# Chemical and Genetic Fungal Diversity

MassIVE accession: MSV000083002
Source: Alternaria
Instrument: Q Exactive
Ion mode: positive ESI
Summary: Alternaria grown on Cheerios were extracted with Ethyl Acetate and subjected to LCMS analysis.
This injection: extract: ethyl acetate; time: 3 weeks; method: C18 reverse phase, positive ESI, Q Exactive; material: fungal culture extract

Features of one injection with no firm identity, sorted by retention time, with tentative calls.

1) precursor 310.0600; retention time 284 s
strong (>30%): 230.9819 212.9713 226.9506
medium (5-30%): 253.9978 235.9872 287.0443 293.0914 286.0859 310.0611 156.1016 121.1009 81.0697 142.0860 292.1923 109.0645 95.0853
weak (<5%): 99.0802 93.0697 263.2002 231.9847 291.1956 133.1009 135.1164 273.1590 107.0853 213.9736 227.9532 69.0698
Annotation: Reads as inorganic or metal-containing ion.

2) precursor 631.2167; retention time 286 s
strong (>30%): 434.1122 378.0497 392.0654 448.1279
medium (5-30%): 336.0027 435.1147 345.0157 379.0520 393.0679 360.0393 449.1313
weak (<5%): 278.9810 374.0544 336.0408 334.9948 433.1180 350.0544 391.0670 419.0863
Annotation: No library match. Formula: undetermined.

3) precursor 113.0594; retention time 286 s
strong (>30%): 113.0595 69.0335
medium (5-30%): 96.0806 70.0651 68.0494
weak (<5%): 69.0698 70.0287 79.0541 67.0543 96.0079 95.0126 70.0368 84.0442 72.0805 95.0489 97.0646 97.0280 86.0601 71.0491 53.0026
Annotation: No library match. Formula: undetermined. Low-mass fragments fit 79.0541 C6H7+, 70.0287 C3H4NO+, 69.0698 C5H9+, 69.0335 C4H5O+, 68.0494 C4H6N+.

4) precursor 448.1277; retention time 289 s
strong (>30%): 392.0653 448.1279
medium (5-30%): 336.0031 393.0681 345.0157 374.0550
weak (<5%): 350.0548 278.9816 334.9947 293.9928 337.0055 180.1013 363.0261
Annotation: Reads as metal adduct ion.

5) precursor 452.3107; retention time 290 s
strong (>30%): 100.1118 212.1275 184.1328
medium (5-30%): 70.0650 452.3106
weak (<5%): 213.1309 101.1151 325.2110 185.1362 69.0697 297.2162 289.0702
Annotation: C24H42N3O5+; most likely C24H41N3O5 as [M+H]+. No structure assigned.
Annotated peaks: m/z 70.0650 C4H8N+; m/z 100.1118 C6H14N+; m/z 184.1328 C10H18NO2+; m/z 212.1275 C11H18NO3+; m/z 452.3106 C24H42N3O5+ (precursor)

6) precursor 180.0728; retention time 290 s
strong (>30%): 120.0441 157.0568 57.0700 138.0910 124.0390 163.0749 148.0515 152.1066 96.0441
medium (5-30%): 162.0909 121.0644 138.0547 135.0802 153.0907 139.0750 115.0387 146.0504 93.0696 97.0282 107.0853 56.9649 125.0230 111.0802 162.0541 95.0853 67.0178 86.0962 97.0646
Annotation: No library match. Formula: undetermined. Low-mass fragments fit 107.0853 C8H11+, 97.0282 C5H5O2+, 96.0441 C5H6NO+, 67.0178 C4H3O+, 57.0700 C4H9+.

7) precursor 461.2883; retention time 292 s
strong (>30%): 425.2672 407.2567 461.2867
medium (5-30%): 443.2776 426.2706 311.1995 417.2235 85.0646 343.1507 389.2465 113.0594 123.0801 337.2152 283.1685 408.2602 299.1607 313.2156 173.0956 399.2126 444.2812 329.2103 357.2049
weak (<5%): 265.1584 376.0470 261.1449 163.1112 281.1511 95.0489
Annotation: C27H41O6+; most likely C27H40O6 as [M+H]+. No structure assigned. Class: Steroids and steroid derivatives.
Annotated peaks: m/z 85.0646 C5H9O+; m/z 113.0594 C6H9O2+; m/z 123.0801 C8H11O+; m/z 163.1112 C11H15O+; m/z 173.0956 C12H13O+; m/z 283.1685 C19H23O2+; m/z 311.1995 C21H27O2+; m/z 313.2156 C21H29O2+; m/z 329.2103 C21H29O3+; m/z 357.2049 C22H29O4+; m/z 389.2465 C27H33O2+ loss of H8O4; m/z 407.2567 C27H35O3+ loss of 3 H2O; m/z 425.2672 C27H37O4+ loss of 2 H2O; m/z 443.2776 C27H39O5+ loss of H2O; m/z 461.2867 C27H41O6+ (precursor)

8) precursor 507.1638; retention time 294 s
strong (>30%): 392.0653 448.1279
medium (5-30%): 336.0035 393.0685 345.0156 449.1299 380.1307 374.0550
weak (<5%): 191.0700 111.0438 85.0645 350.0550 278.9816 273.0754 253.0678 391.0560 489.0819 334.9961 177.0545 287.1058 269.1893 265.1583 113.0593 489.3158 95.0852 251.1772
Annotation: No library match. Formula: undetermined.

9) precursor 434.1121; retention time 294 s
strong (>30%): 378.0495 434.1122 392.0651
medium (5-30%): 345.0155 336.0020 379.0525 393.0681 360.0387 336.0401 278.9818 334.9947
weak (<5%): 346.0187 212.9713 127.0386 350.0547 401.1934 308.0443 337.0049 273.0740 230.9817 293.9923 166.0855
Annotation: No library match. Ranked ion formulas (unconfirmed): C17H26NO8P2+ 0.46. Neutral losses: C3H6 to 392.0651, C4H8 to 378.0495.

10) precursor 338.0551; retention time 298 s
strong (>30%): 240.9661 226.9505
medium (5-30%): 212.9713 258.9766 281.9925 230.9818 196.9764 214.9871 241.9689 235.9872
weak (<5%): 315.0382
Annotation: Reads as inorganic or metal-containing ion.

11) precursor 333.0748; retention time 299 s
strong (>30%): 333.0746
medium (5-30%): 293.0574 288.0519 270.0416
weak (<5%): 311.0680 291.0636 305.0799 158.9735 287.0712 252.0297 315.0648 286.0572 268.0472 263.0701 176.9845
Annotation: Ion formula probably C20H13O5+. A better scan would help confirm this.

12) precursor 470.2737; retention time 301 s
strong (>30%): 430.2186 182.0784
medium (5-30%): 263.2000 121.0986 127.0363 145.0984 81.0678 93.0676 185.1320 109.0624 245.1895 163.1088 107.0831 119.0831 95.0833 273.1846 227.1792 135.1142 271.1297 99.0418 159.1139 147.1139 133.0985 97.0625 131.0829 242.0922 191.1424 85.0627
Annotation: Ion formula probably C24H40NO8+. Another ion of the same compound would help confirm this.

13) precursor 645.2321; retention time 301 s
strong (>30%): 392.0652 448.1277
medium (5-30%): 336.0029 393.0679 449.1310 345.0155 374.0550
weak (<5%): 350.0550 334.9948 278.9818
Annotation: Ion formula probably C33H39O13+. What was isolated is the M+2 isotope of that ion.

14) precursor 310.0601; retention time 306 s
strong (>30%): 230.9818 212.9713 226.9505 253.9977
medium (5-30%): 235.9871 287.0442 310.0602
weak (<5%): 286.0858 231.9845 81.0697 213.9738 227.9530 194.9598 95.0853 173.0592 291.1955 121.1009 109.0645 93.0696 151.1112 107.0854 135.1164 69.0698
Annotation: Reads as inorganic or metal-containing ion.

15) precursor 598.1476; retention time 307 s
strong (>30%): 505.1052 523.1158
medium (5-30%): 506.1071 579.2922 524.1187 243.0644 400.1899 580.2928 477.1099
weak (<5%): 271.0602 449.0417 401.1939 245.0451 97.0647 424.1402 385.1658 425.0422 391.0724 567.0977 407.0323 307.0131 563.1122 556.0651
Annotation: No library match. Ranked ion formulas (unconfirmed): C28H28N3O10S+ 0.08. Neutral losses: C2H5NO2 to 523.1158.

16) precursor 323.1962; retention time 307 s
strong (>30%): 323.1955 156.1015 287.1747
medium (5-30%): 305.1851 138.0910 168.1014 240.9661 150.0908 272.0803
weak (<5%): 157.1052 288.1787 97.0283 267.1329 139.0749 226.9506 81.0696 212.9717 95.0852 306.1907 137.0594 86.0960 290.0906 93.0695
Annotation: Ion formula probably C17H27N2O4+.
Annotated peaks: m/z 138.0910 C8H12NO+; m/z 150.0908 C9H12NO+; m/z 156.1015 C8H14NO2+; m/z 168.1014 C9H14NO2+; m/z 287.1747 C17H23N2O2+ loss of 2 H2O; m/z 305.1851 C17H25N2O3+ loss of H2O; m/z 323.1955 C17H27N2O4+ (precursor)

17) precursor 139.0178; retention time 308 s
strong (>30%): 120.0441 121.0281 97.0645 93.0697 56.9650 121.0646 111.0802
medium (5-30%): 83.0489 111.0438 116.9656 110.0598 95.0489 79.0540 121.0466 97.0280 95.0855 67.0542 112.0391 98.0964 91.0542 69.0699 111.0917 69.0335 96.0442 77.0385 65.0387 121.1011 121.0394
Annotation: Likely calcium adduct ion: CaC4H7N2O+. A better scan would help confirm this.

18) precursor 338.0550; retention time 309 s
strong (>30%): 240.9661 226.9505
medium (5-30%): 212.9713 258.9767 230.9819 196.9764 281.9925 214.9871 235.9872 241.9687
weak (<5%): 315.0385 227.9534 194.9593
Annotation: Reads as inorganic or metal-containing ion.

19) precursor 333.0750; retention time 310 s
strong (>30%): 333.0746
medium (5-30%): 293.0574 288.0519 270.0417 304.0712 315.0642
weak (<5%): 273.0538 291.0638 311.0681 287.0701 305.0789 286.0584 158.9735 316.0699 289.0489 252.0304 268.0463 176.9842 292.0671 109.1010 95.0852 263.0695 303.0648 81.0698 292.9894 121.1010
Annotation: Reads as metal adduct ion.
